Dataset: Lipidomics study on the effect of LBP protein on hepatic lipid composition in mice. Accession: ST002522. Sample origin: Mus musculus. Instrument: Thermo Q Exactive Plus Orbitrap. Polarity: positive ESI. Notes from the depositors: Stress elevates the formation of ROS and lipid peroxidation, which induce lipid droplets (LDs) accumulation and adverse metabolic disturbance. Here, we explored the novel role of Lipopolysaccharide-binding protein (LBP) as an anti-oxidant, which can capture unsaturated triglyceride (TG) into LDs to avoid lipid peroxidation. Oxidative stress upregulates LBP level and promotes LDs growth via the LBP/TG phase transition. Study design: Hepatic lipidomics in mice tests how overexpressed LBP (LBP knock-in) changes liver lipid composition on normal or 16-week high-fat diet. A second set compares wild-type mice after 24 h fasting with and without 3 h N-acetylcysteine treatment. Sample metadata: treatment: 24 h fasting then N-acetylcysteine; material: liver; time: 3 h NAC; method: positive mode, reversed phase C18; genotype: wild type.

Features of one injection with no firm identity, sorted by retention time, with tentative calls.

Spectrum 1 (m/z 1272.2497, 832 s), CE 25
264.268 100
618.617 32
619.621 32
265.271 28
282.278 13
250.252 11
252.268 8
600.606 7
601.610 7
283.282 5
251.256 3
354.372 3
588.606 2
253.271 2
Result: Best ion formula, uncertain: C82H163N2O6+. Another ion of the same compound would help confirm this.

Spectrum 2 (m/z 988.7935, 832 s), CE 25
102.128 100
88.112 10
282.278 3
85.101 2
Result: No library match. No confident formula. Fragments with one fitting formula: 102.128 C6H16N+, 88.112 C5H14N+.

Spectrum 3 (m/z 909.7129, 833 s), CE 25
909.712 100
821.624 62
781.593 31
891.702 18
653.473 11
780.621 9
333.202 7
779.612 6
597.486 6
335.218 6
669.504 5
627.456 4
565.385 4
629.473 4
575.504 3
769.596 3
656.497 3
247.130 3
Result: Best ion formula, uncertain: C55H98NaO8+. Another ion of the same compound would help confirm this.

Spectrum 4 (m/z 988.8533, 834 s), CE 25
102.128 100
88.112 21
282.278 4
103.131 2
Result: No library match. No confident formula. Fragments with one fitting formula: 102.128 C6H16N+, 88.112 C5H14N+.

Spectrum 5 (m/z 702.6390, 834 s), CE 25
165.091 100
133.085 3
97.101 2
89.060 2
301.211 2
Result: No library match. Formula candidates: C45H84NO4+ 0.89. The first would be C45H80O4 as [M+NH4]+.

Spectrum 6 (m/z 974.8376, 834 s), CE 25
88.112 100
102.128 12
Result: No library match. No confident formula. Fragments with one fitting formula: 102.128 C6H16N+, 88.112 C5H14N+.

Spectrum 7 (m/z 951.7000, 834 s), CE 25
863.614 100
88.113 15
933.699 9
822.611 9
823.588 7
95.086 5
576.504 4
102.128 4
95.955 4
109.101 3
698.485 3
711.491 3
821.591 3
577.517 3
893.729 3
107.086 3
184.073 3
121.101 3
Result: Best ion formula, uncertain: C57H100KO8+. Another ion of the same compound would help confirm this.

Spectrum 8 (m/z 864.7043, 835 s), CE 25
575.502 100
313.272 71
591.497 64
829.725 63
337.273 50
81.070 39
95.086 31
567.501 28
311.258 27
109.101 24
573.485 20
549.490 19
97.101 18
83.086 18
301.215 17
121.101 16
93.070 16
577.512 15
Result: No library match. No confident formula. Fragments with one fitting formula: 109.101 C8H13+, 97.101 C7H13+, 95.086 C7H11+, 83.086 C6H11+, 81.070 C6H9+.

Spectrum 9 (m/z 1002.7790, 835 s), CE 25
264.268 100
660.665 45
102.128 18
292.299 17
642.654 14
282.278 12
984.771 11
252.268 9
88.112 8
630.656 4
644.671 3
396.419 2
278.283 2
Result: The ion is C56H108NO13+.

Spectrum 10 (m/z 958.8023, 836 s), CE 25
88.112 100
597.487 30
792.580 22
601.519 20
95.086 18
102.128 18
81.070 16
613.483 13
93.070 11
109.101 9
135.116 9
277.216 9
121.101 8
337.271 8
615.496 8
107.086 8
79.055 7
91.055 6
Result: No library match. No confident formula. Fragments with one fitting formula: 102.128 C6H16N+, 95.086 C7H11+, 93.070 C7H9+, 88.112 C5H14N+, 81.070 C6H9+.

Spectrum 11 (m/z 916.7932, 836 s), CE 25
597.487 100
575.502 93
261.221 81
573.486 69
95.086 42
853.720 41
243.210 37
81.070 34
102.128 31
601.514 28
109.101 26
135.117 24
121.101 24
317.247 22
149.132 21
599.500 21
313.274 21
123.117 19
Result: Best ion formula, uncertain: C57H106NO7+. Estimated probability 0.87.

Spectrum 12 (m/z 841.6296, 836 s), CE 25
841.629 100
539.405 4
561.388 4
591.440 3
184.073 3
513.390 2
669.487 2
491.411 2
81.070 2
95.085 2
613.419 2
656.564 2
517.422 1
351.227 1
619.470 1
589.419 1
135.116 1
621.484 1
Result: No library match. No confident formula. Fragments with one fitting formula: 135.116 C10H15+, 95.085 C7H11+, 81.070 C6H9+.

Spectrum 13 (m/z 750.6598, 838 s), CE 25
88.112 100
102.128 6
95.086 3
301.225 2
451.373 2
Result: Best ion formula, uncertain: C46H88NO6+. Class: Glycerolipids. Estimated probability 0.85.

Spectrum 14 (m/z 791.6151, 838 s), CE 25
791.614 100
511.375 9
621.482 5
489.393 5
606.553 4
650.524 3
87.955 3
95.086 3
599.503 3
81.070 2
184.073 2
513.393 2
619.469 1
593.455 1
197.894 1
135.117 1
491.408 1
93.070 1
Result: Best ion formula, uncertain: C49H84NaO6+.

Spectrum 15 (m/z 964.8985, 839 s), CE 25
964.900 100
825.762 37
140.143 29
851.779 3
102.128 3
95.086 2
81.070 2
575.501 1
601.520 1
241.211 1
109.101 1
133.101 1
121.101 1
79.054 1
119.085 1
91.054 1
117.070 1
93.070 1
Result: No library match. No confident formula. Fragments with one fitting formula: 140.143 C9H18N+, 102.128 C6H16N+.

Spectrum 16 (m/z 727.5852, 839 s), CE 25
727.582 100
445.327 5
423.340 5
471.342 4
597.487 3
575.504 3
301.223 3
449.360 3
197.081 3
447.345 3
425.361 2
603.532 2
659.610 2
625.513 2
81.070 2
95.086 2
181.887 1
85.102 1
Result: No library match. No confident formula. Fragments with one fitting formula: 95.086 C7H11+, 85.102 C6H13+, 81.070 C6H9+.

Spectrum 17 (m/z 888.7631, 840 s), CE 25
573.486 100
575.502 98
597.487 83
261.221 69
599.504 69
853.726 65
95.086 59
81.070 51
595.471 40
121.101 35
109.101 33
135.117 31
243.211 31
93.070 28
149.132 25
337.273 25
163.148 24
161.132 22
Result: Best ion formula, uncertain: C55H102NO7+.

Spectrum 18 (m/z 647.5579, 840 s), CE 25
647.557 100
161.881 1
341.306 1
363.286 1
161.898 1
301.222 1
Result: The ion is C39H76NaO5+.

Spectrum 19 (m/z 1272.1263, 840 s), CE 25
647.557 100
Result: Best ion formula, uncertain: C78H152NaO10+. Some main peaks are unassigned, so the spectrum may be mixed.

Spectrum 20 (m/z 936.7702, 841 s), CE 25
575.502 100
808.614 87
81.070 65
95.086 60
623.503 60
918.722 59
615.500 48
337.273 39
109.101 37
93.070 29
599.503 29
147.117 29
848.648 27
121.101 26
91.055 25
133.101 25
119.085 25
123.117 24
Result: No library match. No confident formula. Fragments with one fitting formula: 147.117 C11H15+, 109.101 C8H13+, 95.086 C7H11+, 93.070 C7H9+, 81.070 C6H9+.

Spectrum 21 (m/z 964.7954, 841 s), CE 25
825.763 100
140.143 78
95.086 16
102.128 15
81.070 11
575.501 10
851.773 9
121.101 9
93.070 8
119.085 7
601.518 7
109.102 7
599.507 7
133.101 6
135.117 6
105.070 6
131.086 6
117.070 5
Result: Best ion formula, uncertain: C59H107NNaO7+. Another ion of the same compound would help confirm this. Estimated probability 0.57.

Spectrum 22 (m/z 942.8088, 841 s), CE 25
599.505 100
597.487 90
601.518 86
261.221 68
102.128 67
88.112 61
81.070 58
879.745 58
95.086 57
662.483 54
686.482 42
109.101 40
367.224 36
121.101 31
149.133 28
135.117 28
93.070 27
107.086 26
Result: Best ion formula, uncertain: C59H108NO7+. A better scan would help confirm this. Estimated probability 0.81.

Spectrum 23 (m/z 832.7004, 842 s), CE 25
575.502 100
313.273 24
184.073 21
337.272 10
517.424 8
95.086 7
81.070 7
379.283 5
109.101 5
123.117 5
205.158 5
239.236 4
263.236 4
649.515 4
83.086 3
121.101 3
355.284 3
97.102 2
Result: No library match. No confident formula. Fragments with one fitting formula: 95.086 C7H11+, 81.070 C6H9+.

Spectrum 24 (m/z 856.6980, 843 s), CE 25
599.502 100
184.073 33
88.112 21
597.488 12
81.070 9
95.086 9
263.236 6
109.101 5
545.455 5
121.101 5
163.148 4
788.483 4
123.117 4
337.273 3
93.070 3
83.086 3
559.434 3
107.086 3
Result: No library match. No confident formula. Fragments with one fitting formula: 109.101 C8H13+, 95.086 C7H11+, 88.112 C5H14N+, 81.070 C6H9+.

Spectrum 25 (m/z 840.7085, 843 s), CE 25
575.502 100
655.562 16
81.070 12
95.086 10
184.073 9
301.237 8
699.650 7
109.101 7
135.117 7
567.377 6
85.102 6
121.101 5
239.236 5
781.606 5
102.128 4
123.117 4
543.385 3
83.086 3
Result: Likely formula C53H90O6 ([M+NH4]+, ion C53H94NO6+). Class: Glycerolipids. A better scan would help confirm this. Estimated probability 0.89.
